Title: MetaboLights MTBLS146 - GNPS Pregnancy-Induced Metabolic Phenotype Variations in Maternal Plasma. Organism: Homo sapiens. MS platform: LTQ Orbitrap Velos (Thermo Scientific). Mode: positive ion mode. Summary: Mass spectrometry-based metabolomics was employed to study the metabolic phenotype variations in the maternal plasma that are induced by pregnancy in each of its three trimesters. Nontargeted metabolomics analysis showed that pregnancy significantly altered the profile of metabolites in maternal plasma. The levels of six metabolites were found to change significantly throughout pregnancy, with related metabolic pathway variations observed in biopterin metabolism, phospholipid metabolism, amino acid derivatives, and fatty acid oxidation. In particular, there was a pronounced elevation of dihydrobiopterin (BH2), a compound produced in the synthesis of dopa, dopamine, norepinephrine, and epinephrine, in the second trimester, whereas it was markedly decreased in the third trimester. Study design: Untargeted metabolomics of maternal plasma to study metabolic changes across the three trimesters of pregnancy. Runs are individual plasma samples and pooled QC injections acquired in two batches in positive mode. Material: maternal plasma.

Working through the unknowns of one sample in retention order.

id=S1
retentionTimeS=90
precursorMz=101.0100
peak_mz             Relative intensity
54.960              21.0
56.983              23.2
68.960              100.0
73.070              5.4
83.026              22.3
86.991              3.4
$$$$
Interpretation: Reads as inorganic or metal-containing ion. A better scan would help confirm this.

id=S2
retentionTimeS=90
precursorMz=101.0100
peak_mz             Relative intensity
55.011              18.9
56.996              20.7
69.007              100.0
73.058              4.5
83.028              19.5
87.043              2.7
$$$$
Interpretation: Reads as inorganic or metal-containing ion. A better scan would help confirm this.

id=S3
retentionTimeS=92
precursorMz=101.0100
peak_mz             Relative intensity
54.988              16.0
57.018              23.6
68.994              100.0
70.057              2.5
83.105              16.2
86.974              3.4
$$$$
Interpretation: Reads as inorganic or metal-containing ion. A better scan would help confirm this.

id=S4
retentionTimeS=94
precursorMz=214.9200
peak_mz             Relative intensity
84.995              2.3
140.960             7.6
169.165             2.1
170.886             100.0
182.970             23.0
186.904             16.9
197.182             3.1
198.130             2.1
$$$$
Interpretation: Reads as inorganic or metal-containing ion.

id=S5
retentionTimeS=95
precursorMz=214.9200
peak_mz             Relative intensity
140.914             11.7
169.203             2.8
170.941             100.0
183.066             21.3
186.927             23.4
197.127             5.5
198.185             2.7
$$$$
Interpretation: Reads as inorganic or metal-containing ion. A better scan would help confirm this.

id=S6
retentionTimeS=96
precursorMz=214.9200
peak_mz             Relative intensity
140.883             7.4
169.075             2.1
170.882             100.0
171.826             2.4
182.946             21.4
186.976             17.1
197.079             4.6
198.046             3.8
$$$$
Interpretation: Reads as inorganic or metal-containing ion.

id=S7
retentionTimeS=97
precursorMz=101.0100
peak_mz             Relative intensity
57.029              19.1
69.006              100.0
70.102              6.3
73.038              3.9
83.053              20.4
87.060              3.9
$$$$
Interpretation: Reads as inorganic or metal-containing ion. A better scan would help confirm this.

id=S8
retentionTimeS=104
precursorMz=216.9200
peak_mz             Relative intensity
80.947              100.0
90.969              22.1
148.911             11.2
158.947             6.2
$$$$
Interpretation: Reads as inorganic or metal-containing ion.
